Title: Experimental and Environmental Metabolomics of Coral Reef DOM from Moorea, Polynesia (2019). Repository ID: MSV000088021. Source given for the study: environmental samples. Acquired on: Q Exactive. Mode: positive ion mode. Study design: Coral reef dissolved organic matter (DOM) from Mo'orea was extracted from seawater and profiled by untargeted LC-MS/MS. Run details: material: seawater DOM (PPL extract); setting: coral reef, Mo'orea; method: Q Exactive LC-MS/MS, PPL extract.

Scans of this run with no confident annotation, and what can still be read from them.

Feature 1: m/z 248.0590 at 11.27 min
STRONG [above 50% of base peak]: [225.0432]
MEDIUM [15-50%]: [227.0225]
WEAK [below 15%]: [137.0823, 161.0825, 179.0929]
Low-mass fragments fit 161.0825 C8H9N4+. No formula scored well. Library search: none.

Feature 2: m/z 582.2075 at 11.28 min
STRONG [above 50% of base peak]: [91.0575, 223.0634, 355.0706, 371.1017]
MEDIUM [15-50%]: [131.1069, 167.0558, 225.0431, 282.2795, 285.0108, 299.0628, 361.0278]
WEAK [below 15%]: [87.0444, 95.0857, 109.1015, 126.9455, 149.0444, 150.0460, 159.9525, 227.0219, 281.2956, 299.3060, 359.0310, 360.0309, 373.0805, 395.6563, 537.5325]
Reads as siloxane background ion.

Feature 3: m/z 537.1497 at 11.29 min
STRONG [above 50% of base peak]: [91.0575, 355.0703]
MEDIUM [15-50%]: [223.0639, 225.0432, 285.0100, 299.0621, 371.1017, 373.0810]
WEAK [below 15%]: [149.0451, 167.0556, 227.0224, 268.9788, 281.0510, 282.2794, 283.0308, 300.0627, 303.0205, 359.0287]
Reads as siloxane background ion.
